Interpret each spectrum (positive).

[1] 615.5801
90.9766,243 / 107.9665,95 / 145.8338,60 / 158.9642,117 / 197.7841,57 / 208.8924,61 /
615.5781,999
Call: Likely inorganic or metal-containing ion. Retention time: 5.7 min.

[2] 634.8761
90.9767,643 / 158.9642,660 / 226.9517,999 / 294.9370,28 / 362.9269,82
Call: Likely inorganic or metal-containing ion. Retention time: 5.8 min.

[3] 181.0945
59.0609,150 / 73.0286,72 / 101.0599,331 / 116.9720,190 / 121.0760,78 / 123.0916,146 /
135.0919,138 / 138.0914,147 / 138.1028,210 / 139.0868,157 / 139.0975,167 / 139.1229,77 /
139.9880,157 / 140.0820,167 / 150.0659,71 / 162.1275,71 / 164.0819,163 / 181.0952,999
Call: Ion formula probably C7H14N2NaO2+. The call may need more than this one scan. Retention time: 5.8 min.

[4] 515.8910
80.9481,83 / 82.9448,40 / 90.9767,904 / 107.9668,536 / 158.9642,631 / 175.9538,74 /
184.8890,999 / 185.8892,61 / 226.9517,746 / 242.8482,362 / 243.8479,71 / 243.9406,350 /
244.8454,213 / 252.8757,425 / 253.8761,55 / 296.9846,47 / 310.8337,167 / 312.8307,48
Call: Likely inorganic or metal-containing ion. Retention time: 5.9 min.

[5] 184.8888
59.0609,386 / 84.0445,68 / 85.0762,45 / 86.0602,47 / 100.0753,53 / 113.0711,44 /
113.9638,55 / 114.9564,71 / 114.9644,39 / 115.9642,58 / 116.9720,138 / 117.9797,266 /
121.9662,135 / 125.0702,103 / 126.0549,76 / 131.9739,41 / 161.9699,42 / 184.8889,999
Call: Unassigned. Retention time: 5.8 min.

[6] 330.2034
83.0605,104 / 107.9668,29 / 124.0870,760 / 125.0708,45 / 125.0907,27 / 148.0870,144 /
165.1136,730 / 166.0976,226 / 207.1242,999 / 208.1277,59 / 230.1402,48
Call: No confident match or formula. Retention time: 5.8 min.

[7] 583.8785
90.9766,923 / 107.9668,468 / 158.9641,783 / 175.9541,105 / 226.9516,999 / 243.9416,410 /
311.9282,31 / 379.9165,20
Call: Likely inorganic or metal-containing ion. Retention time: 5.8 min.

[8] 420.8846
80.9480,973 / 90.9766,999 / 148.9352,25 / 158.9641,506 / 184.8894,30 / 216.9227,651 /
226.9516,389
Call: Likely inorganic or metal-containing ion. Retention time: 5.9 min.

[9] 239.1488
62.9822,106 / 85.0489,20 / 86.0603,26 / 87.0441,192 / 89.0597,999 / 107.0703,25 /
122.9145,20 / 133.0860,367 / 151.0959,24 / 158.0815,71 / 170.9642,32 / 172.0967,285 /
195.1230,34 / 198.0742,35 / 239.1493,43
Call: Likely pentaethylene glycol, OCCOCCOCCOCCOCCO (C10H22O6, [M+H]+). Retention time: 5.7 min.
Annotated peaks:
  239.1493 precursor
  133.0860 C6H13O3+ from *CCOCCOCCO
  89.0597 C4H9O2+ from *CCOCCO
  87.0441 C4H7O2+
Possible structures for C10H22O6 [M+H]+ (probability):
  0.72 pentaethylene glycol, OCCOCCOCCOCCOCCO
  0.28 not listed

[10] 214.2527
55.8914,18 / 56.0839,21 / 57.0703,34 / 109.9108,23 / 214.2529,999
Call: Composition C14H32N+; not identified further. Retention time: 5.7 min.

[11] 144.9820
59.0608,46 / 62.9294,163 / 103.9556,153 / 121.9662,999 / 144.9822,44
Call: Likely inorganic or metal-containing ion. Retention time: 5.8 min.

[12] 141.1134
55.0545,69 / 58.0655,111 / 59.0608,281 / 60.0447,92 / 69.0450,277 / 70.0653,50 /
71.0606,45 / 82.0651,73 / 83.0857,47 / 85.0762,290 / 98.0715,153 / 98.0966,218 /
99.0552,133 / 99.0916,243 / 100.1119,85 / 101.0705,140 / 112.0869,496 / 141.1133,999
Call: Likely Methenamine, C1N2CN3CN1CN(C2)C3 (C6H12N4, [M+H]+). Retention time: 5.7 min.
Annotated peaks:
  141.1133 precursor
  112.0869 C5H10N3+
  99.0916 C5H11N2+
  98.0715 C4H8N3+
  85.0762 C4H9N2+
  82.0651 C5H8N+
  71.0606 C3H7N2+
  70.0653 C4H8N+
  69.0450 C3H5N2+
  59.0608 C2H7N2+
  58.0655 C3H8N+
  55.0545 C4H7+
Possible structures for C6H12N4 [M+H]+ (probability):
  0.82 Methenamine, C1N2CN3CN1CN(C2)C3
  0.08 1,3,5,7-tetrazatricyclo[5.1.1.13,5]decane, C1N2CN1CN1CN(C1)C2
  0.10 not listed

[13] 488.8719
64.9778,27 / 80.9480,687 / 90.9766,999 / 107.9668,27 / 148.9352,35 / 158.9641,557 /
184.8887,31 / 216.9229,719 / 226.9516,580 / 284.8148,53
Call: Likely inorganic or metal-containing ion. Retention time: 5.8 min.

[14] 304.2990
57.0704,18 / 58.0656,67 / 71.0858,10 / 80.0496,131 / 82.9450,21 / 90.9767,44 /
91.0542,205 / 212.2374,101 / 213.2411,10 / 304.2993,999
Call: Tentatively Benzododecinium, CCCCCCCCCCCC[N+](C)(C)Cc1ccccc1 or a related isomer (C21H38N, [M]+). Retention time: 5.8 min.
Annotated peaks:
  304.2993 precursor
  212.2374 C14H30N+
  91.0542 C7H7+
  80.0496 C5H6N+
  71.0858 C5H11+
  58.0656 C3H8N+
  57.0704 C4H9+
Possible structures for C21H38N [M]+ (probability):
  0.35 Benzododecinium, CCCCCCCCCCCC[N+](C)(C)Cc1ccccc1
  0.06 Cetylpyridinium, CCCCCCCCCCCCCCCC[n+]1ccccc1
  0.59 not listed

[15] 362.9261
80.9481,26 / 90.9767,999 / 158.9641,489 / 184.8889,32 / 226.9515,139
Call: Likely inorganic or metal-containing ion. Retention time: 5.9 min.

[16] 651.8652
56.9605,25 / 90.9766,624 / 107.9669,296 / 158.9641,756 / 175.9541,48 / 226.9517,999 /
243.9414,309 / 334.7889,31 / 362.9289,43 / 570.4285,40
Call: Likely inorganic or metal-containing ion. Retention time: 5.7 min.

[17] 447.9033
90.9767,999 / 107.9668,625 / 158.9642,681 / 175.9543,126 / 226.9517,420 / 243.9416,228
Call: Likely inorganic or metal-containing ion. Retention time: 5.8 min.

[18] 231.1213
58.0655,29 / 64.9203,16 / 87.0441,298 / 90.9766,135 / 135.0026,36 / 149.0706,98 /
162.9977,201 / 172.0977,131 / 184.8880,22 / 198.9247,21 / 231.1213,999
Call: No confident match or formula. Retention time: 5.7 min.

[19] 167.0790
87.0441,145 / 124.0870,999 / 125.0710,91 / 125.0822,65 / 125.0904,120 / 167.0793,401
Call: Unknown. Retention time: 5.7 min.

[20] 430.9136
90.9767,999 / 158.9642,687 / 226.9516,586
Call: Likely salt cluster ion: C6H6O12Na7+. Retention time: 5.8 min.

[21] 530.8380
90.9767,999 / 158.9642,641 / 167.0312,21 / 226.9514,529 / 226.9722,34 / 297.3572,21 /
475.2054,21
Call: Likely salt cluster ion: C5H9O12Cl2Na7K+. Retention time: 5.7 min.

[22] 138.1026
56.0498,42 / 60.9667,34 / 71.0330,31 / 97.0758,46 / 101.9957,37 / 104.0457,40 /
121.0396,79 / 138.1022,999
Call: Ion formula probably C7H12N3+. Retention time: 5.6 min.

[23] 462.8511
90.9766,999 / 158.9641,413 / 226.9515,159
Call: Likely salt cluster ion: C4H8O10Cl2Na6K+. Retention time: 5.7 min.

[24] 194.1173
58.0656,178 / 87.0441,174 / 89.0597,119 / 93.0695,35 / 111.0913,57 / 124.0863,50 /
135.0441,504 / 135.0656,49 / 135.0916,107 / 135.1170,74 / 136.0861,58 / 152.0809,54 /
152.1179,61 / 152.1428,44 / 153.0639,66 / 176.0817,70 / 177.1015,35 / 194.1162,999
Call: Likely formula C11H15NO2 ([M+H]+, ion C11H16NO2+). Retention time: 5.8 min.
Annotated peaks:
  194.1162 precursor
  135.1170 C10H15+
  135.0441 C8H7O2+
  93.0695 C7H9+
  87.0441 C4H7O2+
  58.0656 C3H8N+

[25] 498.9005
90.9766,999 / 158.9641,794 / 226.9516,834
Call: Likely salt cluster ion: C7H3O10F6Na6+. Retention time: 5.7 min.

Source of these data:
MS platform: Q Exactive
Run type: blank
Study: SEED - Fpr1
